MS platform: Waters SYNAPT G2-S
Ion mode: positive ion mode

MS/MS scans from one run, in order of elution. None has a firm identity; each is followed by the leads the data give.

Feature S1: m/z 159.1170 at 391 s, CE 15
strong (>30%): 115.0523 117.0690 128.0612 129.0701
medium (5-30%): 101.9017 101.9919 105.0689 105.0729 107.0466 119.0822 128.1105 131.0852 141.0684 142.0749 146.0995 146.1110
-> Composition C12H15+; not identified further. This scan alone may not settle the call.

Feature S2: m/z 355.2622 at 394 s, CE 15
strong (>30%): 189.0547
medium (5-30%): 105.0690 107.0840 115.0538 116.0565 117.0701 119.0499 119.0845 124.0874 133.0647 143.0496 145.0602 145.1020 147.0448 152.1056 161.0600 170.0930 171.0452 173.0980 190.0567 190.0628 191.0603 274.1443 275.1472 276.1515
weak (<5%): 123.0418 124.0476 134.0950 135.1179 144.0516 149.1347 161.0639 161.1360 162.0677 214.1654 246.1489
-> Ion formula probably C24H35O2+. Another ion of the same compound would help confirm this. Some main peaks are unassigned, so the spectrum may be mixed.

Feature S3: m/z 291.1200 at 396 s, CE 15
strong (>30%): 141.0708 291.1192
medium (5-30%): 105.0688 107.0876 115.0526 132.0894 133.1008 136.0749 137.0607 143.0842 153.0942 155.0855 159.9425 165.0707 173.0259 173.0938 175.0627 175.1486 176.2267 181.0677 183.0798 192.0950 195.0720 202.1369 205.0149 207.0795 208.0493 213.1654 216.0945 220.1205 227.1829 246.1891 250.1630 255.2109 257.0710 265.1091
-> By mass alone: 155.0855 C12H11+, 141.0708 C11H9+.

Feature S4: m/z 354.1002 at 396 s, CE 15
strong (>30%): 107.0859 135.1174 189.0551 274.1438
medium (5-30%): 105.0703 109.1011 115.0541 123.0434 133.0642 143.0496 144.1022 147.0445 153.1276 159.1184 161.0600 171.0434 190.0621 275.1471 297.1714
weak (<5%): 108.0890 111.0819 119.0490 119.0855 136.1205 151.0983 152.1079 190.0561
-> C16H20NO6S+; most likely C16H19NO6S as [M+H]+. No structure assigned. This scan alone may not settle the call.

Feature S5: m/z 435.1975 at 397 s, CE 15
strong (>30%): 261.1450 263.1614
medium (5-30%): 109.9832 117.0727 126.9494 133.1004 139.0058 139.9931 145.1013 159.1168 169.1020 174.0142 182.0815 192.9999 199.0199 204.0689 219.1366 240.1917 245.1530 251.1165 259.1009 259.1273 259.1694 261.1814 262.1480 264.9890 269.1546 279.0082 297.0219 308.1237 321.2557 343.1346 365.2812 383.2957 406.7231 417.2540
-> By mass alone: 169.1020 C13H13+, 159.1168 C12H15+, 145.1013 C11H13+.

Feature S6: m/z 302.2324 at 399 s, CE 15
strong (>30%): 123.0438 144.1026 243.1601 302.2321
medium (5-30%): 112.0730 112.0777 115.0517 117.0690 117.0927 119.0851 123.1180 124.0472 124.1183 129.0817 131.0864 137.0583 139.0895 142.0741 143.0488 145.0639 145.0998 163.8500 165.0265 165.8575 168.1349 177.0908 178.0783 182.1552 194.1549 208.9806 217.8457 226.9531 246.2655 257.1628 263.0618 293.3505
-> Ion formula probably C16H32NO4+.

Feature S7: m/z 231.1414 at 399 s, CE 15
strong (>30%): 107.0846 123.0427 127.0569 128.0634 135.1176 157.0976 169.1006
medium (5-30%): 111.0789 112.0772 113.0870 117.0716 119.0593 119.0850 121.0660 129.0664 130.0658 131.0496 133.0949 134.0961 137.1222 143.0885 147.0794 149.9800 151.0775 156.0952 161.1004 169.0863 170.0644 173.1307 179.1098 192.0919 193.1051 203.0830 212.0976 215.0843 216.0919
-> No confident match or formula.

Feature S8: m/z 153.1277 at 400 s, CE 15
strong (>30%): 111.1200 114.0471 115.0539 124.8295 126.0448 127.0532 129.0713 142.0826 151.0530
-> Ion formula probably C10H17O+. Some main peaks are unassigned, so the spectrum may be mixed.

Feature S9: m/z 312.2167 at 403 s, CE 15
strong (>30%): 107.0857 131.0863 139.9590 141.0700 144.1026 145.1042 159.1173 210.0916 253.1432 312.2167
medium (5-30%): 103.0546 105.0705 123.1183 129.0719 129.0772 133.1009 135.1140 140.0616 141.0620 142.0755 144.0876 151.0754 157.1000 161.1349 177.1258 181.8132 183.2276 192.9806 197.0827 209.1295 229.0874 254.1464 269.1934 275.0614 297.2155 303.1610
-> Ion formula probably C17H30NO4+.

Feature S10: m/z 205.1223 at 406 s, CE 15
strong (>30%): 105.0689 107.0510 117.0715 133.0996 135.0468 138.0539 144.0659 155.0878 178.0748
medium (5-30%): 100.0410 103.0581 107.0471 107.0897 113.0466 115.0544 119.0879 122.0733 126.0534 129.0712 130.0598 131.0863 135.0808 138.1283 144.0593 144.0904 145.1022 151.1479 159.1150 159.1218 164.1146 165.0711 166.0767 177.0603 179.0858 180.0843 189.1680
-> Ion formula probably C13H17O2+. Some main peaks are unassigned, so the spectrum may be mixed.

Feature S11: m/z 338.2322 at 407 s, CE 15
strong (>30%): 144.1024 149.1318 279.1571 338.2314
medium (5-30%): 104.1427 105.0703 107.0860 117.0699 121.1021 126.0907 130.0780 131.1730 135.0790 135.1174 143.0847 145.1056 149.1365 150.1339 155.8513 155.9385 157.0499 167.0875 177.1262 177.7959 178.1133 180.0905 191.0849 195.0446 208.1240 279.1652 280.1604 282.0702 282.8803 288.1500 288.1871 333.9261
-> Ion formula probably C19H32NO4+.

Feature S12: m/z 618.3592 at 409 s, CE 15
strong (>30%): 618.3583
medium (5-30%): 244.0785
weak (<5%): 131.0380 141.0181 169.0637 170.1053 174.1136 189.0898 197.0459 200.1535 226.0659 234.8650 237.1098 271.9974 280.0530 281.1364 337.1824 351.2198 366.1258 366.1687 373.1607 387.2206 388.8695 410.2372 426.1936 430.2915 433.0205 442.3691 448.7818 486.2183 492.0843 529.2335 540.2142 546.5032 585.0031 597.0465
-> [M+Na]+ of C32H53NO9; a weak lead is CC(=O)NC1C(OC2CCC3(C)C(C2)CC(O)C2C3CCC3(C)C(C(C)CCC(=O)O)CCC23)OC(CO)C(O)C1O or something close to it. This scan alone may not settle the call.
Structure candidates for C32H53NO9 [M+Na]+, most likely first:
  0.11 CC(=O)NC1C(OC2CCC3(C)C(C2)CC(O)C2C3CCC3(C)C(C(C)CCC(=O)O)CCC23)OC(CO)C(O)C1O
  0.09 CC(=O)NC1C(OC2CC3C4CCC(C(C)CCC(=O)O)C4(C)CCC3C3(C)CCC(O)CC23)OC(CO)C(O)C1O
  0.08 CC(=O)NC1C(OC2CCC3(C)C(CCC4C3CC(O)C3(C)C(C(C)CCC(=O)O)CCC43)C2)OC(CO)C(O)C1O
  0.05 CC(=O)NC1C(OC2CC3CC(O)CCC3(C)C3CCC4(C)C(C(C)CCC(=O)O)CCC4C23)OC(CO)C(O)C1O
  0.04 CC(=O)NC1C(OC2CCC3(C)C(C2)C(O)CC2C4CCC(C(C)CCC(=O)O)C4(C)CCC23)OC(CO)C(O)C1O
  0.63 not listed

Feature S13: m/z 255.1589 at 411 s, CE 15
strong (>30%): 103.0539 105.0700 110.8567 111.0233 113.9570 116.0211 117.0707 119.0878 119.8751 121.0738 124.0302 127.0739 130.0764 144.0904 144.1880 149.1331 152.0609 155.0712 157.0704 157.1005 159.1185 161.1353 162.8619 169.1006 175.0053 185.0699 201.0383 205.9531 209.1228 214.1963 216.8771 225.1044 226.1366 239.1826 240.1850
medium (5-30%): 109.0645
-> Composition C14H23O4+; not identified further. Possibly formed in the source. Some main peaks are unassigned, so the spectrum may be mixed.

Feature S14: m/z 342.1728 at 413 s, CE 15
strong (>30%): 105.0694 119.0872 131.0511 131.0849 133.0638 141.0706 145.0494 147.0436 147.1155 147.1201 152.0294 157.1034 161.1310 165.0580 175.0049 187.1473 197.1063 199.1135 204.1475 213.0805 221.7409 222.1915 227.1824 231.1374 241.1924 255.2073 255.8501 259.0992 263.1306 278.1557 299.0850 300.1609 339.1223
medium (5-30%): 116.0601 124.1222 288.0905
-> C17H28NO4S+; most likely C17H27NO4S as [M+H]+. No structure assigned. This scan alone may not settle the call.
Structure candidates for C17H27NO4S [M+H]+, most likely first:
  0.16 CCCCCc1ccc(C(=O)OC(CC(=O)[O-])C[N+](C)(C)C)s1 (in silico)
  0.84 not listed

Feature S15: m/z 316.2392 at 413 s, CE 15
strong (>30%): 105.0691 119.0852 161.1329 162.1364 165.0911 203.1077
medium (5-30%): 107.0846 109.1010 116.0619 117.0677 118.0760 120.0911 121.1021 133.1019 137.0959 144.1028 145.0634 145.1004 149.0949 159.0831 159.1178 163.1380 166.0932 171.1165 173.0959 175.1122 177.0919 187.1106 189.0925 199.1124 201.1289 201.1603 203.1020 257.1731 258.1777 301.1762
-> By mass alone: 161.1329 C12H17+, 159.1178 C12H15+, 133.1019 C10H13+, 121.1021 C9H13+.

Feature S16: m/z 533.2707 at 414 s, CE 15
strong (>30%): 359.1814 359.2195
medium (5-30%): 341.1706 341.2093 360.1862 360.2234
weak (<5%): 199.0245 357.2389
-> Ion formula probably C27H42NaO9+. This scan alone may not settle the call.
